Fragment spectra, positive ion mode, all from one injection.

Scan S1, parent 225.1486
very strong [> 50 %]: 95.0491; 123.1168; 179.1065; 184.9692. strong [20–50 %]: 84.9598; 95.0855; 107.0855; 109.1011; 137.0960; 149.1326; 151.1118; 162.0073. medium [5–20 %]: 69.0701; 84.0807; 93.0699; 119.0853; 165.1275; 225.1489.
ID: Losses from the precursor: C2H6O to 179.1065, C2H4O2 to 165.1275. By mass alone: 165.1275 C11H17O+, 151.1118 C10H15O+, 149.1326 C11H17+, 137.0960 C9H13O+, 123.1168 C9H15+, 119.0853 C9H11+, 109.1011 C8H13+, 107.0855 C8H11+, 95.0855 C7H11+, 95.0491 C6H7O+, 93.0699 C7H9+, 69.0701 C5H9+. Retention time: 4.3 min.

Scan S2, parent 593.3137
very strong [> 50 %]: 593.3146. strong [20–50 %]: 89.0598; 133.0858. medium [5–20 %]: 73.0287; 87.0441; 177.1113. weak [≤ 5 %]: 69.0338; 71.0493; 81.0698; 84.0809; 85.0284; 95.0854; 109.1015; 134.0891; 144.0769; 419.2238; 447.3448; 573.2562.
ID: Likely formula C26H50O13 ([M+Na]+, ion C26H50NaO13+). Another ion of the same compound would help confirm this. Estimated probability 0.87. Retention time: 3.8 min.
Assigned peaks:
- m/z 593.3146 precursor
- m/z 419.2238 C18H36NaO9+
- m/z 177.1113 C8H17O4+
- m/z 109.1015 C8H13+
- m/z 95.0854 C7H11+
- m/z 89.0598 C4H9O2+
- m/z 87.0441 C4H7O2+
- m/z 85.0284 C4H5O2+
- m/z 81.0698 C6H9+
- m/z 73.0287 C3H5O2+
- m/z 71.0493 C4H7O+
- m/z 69.0338 C4H5O+

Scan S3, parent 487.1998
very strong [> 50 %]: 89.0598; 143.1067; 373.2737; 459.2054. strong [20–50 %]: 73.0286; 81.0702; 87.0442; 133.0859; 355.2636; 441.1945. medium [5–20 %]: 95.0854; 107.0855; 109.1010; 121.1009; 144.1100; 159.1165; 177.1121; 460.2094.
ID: Losses from the precursor: CO to 459.2054, CH2O2 to 441.1945. By mass alone: 159.1165 C12H15+, 143.1067 C8H15O2+, 121.1009 C9H13+, 109.1010 C8H13+, 107.0855 C8H11+, 95.0854 C7H11+, 89.0598 C4H9O2+, 87.0442 C4H7O2+, 81.0702 C6H9+, 73.0286 C3H5O2+. Commonly read as 89.0598 (polyethylene glycol unit), though other structures fit. Ranked ion formulas (unconfirmed): C23H35O9S+, score 0.25; C24H31N4O5S+, score 0.15. Retention time: 4.5 min.

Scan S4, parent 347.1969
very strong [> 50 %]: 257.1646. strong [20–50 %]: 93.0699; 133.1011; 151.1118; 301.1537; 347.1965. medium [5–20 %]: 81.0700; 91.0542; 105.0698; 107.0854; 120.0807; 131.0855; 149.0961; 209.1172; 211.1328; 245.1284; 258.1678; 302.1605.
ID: Ion formula probably C19H27N2O4+. This scan alone may not settle the call. Estimated probability 0.76. Retention time: 4.2 min.
Assigned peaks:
- m/z 347.1965 precursor
- m/z 301.1537 C17H21N2O3+
- m/z 257.1646 C16H21N2O+
- m/z 245.1284 C14H17N2O2+
- m/z 211.1328 C12H19O3+
- m/z 209.1172 C12H17O3+
- m/z 151.1118 C10H15O+
- m/z 149.0961 C10H13O+
- m/z 131.0855 C10H11+
- m/z 120.0807 C8H10N+
- m/z 107.0854 C8H11+
- m/z 105.0698 C8H9+
- m/z 93.0699 C7H9+
- m/z 91.0542 C7H7+
- m/z 81.0700 C6H9+

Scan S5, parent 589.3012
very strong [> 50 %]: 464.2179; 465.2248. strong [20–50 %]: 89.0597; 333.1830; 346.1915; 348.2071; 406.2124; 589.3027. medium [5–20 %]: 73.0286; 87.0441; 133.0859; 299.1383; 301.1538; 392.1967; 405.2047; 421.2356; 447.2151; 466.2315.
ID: Likely formula C33H40N4O6 ([M+H]+, ion C33H41N4O6+). Estimated probability 0.75. Retention time: 4.5 min.
Candidates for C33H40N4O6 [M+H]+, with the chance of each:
- CC=C1C(=CC2=NC(=Cc3[nH]c(CC4NC(=O)C(CC)=C4C)c(C)c3CCC(=O)O)C(CCC(=O)O)=C2C)NC(=O)C1C (in silico): 0.10
- not listed: 0.90
Assigned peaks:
- m/z 589.3027 precursor
- m/z 465.2248 C26H31N3O5+•
- m/z 464.2179 C26H30N3O5+
- m/z 406.2124 C24H28N3O3+
- m/z 392.1967 C23H26N3O3+
- m/z 348.2071 C22H26N3O+
- m/z 346.1915 C22H24N3O+
- m/z 333.1830 C21H23N3O+•
- m/z 301.1538 C17H21N2O3+
- m/z 299.1383 C17H19N2O3+
- m/z 87.0441 C4H7O2+
- m/z 73.0286 C3H5O2+

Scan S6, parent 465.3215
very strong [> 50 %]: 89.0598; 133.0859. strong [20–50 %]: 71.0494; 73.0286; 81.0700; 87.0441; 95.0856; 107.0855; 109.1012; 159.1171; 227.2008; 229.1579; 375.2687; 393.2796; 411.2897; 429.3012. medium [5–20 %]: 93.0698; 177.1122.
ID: Ion formula probably C27H45O6+. Likely class: Steroids and steroid derivatives. Estimated probability 0.87. Retention time: 4.0 min.
Assigned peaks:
- m/z 429.3012 C27H41O4+
- m/z 411.2897 C27H39O3+
- m/z 393.2796 C27H37O2+
- m/z 375.2687 C27H35O+
- m/z 229.1579 C16H21O+
- m/z 227.2008 C14H27O2+
- m/z 159.1171 C12H15+
- m/z 109.1012 C8H13+
- m/z 107.0855 C8H11+
- m/z 95.0856 C7H11+
- m/z 93.0698 C7H9+
- m/z 87.0441 C4H7O2+
- m/z 81.0700 C6H9+
- m/z 73.0286 C3H5O2+
- m/z 71.0494 C4H7O+

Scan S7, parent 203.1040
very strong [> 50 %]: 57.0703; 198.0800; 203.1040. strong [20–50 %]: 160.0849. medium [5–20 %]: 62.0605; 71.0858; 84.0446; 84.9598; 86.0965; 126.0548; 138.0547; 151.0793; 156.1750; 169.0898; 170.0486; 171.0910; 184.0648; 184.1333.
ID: By mass alone: 171.0910 C11H11N2+, 126.0548 C6H8NO2+, 86.0965 C5H12N+, 84.0446 C4H6NO+, 71.0858 C5H11+, 62.0605 C2H8NO+, 57.0703 C4H9+. Commonly read as 84.0446 (glutamate or glutamine fragment), though other structures fit. Retention time: 4.3 min.

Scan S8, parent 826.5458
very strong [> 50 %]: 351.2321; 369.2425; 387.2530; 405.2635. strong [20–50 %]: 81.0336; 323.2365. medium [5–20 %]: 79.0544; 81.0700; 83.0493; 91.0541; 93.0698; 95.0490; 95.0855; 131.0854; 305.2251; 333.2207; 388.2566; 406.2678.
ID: [2M+NH4]+ of C24H36O5; a weak lead is 3a-7,12-diketo-cholanic-acid, CC(CCC(=O)O)C1CCC2C3C(=O)CC4CC(O)CCC4(C)C3CC(=O)C12C or something close to it. Likely class: Steroids and steroid derivatives. Another ion of the same compound would help confirm this. Estimated probability 0.65. Retention time: 4.4 min.
Assigned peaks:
- m/z 405.2635 C24H37O5+
- m/z 387.2530 C24H35O4+
- m/z 369.2425 C24H33O3+
- m/z 351.2321 C24H31O2+
- m/z 333.2207 C24H29O+
- m/z 323.2365 C23H31O+
- m/z 305.2251 C23H29+
- m/z 131.0854 C10H11+
- m/z 95.0855 C7H11+
- m/z 95.0490 C6H7O+
- m/z 93.0698 C7H9+
- m/z 91.0541 C7H7+
- m/z 83.0493 C5H7O+
- m/z 81.0700 C6H9+
- m/z 81.0336 C5H5O+
- m/z 79.0544 C6H7+

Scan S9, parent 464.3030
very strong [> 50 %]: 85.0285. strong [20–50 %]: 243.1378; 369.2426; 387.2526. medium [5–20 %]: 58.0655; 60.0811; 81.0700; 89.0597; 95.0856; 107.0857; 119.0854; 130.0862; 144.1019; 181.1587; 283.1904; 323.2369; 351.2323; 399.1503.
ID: By mass alone: 144.1019 C7H14NO2+, 130.0862 C6H12NO2+, 119.0854 C9H11+, 107.0857 C8H11+, 95.0856 C7H11+, 89.0597 C4H9O2+, 85.0285 C4H5O2+, 81.0700 C6H9+, 60.0811 C3H10N+, 58.0655 C3H8N+. Commonly read as 89.0597 (polyethylene glycol unit), 85.0285 (the acylcarnitine marker), though other structures fit. Retention time: 4.6 min.

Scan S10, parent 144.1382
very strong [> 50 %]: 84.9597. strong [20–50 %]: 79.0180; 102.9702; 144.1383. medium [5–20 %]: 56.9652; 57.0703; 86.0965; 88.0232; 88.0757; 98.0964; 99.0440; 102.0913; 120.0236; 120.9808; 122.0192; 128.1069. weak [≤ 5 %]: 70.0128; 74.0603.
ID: Likely formula C8H17NO ([M+H]+, ion C8H18NO+). Much of the strong signal is not assigned to this ion. Retention time: 4.0 min.

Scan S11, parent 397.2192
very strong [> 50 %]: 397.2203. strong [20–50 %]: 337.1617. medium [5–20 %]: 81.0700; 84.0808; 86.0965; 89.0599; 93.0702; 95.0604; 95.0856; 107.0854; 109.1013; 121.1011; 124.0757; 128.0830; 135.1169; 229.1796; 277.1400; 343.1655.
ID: By mass alone: 135.1169 C10H15+, 124.0757 C7H10NO+, 121.1011 C9H13+, 109.1013 C8H13+, 107.0854 C8H11+, 95.0856 C7H11+, 95.0604 C5H7N2+, 93.0702 C7H9+, 89.0599 C4H9O2+, 86.0965 C5H12N+, 84.0808 C5H10N+, 81.0700 C6H9+. Commonly read as 89.0599 (polyethylene glycol unit), 86.0965 (leucine or isoleucine immonium), 84.0808 (lysine or pipecolate immonium), though other structures fit. Ranked ion formulas (unconfirmed): C17H29N6O5+, score 0.36. Retention time: 4.5 min.

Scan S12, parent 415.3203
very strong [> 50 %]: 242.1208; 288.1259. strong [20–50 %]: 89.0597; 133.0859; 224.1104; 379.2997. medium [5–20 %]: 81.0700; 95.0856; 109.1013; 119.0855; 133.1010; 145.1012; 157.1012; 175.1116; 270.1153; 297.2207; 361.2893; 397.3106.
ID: Composition C27H43O3+; not identified further. Much of the strong signal is not assigned to this ion. Retention time: 4.6 min.

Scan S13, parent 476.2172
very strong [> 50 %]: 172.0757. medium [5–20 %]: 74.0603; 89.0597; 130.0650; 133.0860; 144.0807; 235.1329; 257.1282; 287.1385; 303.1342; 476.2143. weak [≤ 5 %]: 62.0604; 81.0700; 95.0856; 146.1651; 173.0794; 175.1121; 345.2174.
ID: Ion formula probably C27H30N3O5+. Estimated probability 0.66. Retention time: 4.4 min.
Assigned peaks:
- m/z 476.2143 precursor
- m/z 303.1342 C16H19N2O4+
- m/z 287.1385 C16H19N2O3+
- m/z 257.1282 C15H17N2O2+
- m/z 235.1329 C14H19O3+
- m/z 172.0757 C11H10NO+
- m/z 144.0807 C10H10N+
- m/z 130.0650 C9H8N+
- m/z 74.0603 C3H8NO+

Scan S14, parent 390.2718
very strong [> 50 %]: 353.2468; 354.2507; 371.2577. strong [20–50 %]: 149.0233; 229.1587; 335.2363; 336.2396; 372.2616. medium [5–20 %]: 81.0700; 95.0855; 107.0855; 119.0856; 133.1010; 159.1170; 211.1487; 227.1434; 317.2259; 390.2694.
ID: Composition C24H37O4+; not identified further. Likely class: Steroids and steroid derivatives. What was isolated is the M+1 isotope of that ion. Estimated probability 0.98. Retention time: 4.4 min.

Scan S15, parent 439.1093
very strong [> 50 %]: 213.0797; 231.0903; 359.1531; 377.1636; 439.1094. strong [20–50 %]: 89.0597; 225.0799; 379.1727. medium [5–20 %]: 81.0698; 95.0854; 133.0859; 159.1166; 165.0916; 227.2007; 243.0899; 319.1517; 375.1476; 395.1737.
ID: Losses from the precursor: SO3 to 359.1531. By mass alone: 165.0916 C10H13O2+, 159.1166 C12H15+, 95.0854 C7H11+, 89.0597 C4H9O2+, 81.0698 C6H9+. Commonly read as 89.0597 (polyethylene glycol unit), though other structures fit. Retention time: 4.3 min.

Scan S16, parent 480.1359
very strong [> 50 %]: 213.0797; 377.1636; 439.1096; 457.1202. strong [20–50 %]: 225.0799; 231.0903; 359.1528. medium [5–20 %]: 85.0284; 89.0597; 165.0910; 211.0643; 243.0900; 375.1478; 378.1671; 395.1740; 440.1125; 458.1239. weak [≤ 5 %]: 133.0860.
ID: By mass alone: 89.0597 C4H9O2+, 85.0284 C4H5O2+. Retention time: 4.3 min.

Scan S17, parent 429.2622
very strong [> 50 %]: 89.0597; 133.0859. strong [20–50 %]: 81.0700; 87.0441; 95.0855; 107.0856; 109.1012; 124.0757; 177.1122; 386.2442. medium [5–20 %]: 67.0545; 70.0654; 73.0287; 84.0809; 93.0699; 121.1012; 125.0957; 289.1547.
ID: By mass alone: 125.0957 C8H13O+, 124.0757 C7H10NO+, 121.1012 C9H13+, 109.1012 C8H13+, 107.0856 C8H11+, 95.0855 C7H11+, 93.0699 C7H9+, 89.0597 C4H9O2+, 87.0441 C4H7O2+, 84.0809 C5H10N+, 81.0700 C6H9+, 73.0287 C3H5O2+, 70.0654 C4H8N+, 67.0545 C5H7+. Commonly read as 89.0597 (polyethylene glycol unit), 84.0809 (lysine or pipecolate immonium), 70.0654 (proline immonium), though other structures fit. Retention time: 4.2 min.

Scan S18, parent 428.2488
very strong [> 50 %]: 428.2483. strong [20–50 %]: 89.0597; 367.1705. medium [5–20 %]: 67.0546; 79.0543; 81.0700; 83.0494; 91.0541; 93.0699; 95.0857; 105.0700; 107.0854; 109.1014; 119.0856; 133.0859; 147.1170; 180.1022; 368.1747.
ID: By mass alone: 147.1170 C11H15+, 119.0856 C9H11+, 109.1014 C8H13+, 107.0854 C8H11+, 105.0700 C8H9+, 95.0857 C7H11+, 93.0699 C7H9+, 91.0541 C7H7+, 89.0597 C4H9O2+, 83.0494 C5H7O+, 81.0700 C6H9+, 79.0543 C6H7+, 67.0546 C5H7+. Commonly read as 91.0541 (benzyl or tropylium), 89.0597 (polyethylene glycol unit), though other structures fit. Retention time: 4.3 min.

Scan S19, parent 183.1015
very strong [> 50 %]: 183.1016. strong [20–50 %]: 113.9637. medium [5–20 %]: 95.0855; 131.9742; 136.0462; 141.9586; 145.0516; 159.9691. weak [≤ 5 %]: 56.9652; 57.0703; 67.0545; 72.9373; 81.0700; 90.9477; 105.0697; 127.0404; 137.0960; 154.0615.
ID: Likely formula C10H14O3 ([M+H]+, ion C10H15O3+). Retention time: 4.2 min.

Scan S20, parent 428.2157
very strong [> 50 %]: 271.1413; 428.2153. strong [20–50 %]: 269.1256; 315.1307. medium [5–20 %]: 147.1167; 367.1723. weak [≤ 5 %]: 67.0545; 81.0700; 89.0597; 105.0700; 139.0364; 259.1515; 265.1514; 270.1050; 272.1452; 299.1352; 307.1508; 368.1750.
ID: Likely formula C21H31N3O5 ([M+Na]+, ion C21H31N3NaO5+). Likely class: Carboxylic acids and derivatives. Another ion of the same compound would help confirm this. Estimated probability 0.79. Retention time: 4.4 min.
Assigned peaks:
- m/z 428.2153 precursor
- m/z 315.1307 C15H20N2NaO4+
- m/z 307.1508 C15H24NaO5+
- m/z 271.1413 C14H20N2NaO2+
- m/z 270.1050 C9H17N3NaO5+
- m/z 269.1256 C14H18N2NaO2+
- m/z 265.1514 C12H22N2NaO3+
- m/z 259.1515 C11H24NaO5+
- m/z 147.1167 C11H15+
- m/z 139.0364 C5H8NaO3+
- m/z 105.0700 C8H9+
- m/z 81.0700 C6H9+
- m/z 67.0545 C5H7+

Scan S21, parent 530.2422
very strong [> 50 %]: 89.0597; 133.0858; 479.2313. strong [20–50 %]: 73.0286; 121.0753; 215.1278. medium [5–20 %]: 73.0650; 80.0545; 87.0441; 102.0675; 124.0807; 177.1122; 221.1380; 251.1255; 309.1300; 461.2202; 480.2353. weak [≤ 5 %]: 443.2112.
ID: By mass alone: 89.0597 C4H9O2+, 87.0441 C4H7O2+, 73.0650 C4H9O+, 73.0286 C3H5O2+. Commonly read as 89.0597 (polyethylene glycol unit), though other structures fit. Retention time: 4.4 min.

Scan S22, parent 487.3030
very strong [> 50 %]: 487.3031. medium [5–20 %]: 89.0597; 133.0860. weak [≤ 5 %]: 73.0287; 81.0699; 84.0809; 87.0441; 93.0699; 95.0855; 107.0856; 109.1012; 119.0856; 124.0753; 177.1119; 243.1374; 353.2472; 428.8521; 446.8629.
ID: By mass alone: 124.0753 C7H10NO+, 119.0856 C9H11+, 109.1012 C8H13+, 107.0856 C8H11+, 95.0855 C7H11+, 93.0699 C7H9+, 89.0597 C4H9O2+, 87.0441 C4H7O2+, 84.0809 C5H10N+, 81.0699 C6H9+, 73.0287 C3H5O2+. Commonly read as 89.0597 (polyethylene glycol unit), though other structures fit. Retention time: 4.0 min.

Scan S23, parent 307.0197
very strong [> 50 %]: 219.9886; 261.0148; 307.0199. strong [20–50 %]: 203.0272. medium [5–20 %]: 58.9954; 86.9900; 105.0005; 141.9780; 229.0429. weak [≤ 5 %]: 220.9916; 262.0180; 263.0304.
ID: [M+H]+ of C13H10N2O3S2; best candidate, uncertain: O=C(O)C1CSC(c2csc(-c3ccccc3O)n2)=N1. Likely class: Carboxylic acids and derivatives. Estimated probability 0.54. Retention time: 4.5 min.
Candidates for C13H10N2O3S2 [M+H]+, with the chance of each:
- O=C(O)C1CSC(c2csc(-c3ccccc3O)n2)=N1: 0.54
- C=COc1ccc2nc(C3=NC(C(=O)O)CS3)sc2c1: 0.06
- O=C(O)C1CSC(C=Cc2nc3ccc(O)cc3s2)=N1: 0.03
- not listed: 0.37
Assigned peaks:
- m/z 307.0199 precursor
- m/z 261.0148 C12H9N2OS2+
- m/z 229.0429 C12H9N2OS+
- m/z 219.9886 C10H6NOS2+
- m/z 203.0272 C10H7N2OS+
- m/z 141.9780 C5H4NS2+
- m/z 105.0005 C3H5O2S+
- m/z 86.9900 C3H3OS+
- m/z 58.9954 C2H3S+

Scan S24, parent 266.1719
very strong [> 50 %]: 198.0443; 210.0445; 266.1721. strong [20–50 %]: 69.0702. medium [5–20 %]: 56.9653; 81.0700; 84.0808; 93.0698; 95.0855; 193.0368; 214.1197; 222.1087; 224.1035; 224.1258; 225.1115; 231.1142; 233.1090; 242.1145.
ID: Losses from the precursor: C3H6 to 224.1258. By mass alone: 95.0855 C7H11+, 84.0808 C5H10N+, 81.0700 C6H9+, 69.0702 C5H9+. Retention time: 4.4 min.

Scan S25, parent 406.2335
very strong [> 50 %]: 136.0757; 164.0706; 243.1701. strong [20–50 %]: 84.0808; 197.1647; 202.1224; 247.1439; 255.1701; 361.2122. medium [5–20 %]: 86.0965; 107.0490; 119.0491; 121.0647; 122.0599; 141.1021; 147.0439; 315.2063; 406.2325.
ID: Likely formula C21H31N3O5 ([M+H]+, ion C21H32N3O5+). Likely class: Carboxylic acids and derivatives. Estimated probability 0.85. Retention time: 4.4 min.
Assigned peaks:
- m/z 406.2325 precursor
- m/z 361.2122 C20H29N2O4+
- m/z 315.2063 C19H27N2O2+
- m/z 255.1701 C13H23N2O3+
- m/z 247.1439 C14H19N2O2+
- m/z 243.1701 C12H23N2O3+
- m/z 202.1224 C13H16NO+
- m/z 197.1647 C11H21N2O+
- m/z 164.0706 C9H10NO2+
- m/z 147.0439 C9H7O2+
- m/z 141.1021 C7H13N2O+
- m/z 136.0757 C8H10NO+
- m/z 122.0599 C7H8NO+
- m/z 121.0647 C8H9O+
- m/z 119.0491 C8H7O+
- m/z 107.0490 C7H7O+
- m/z 86.0965 C5H12N+
- m/z 84.0808 C5H10N+

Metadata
Source: Homo sapiens
Mass spectrometer: Q Exactive
Study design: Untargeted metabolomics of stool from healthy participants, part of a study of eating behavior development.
Clinical group: healthy
Material: stool
Extract: ethanol-water (9:1)
Method: C18 RP-UHPLC, Q Exactive, positive mode
Dataset: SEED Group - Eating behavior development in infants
Tags: Metabolomics
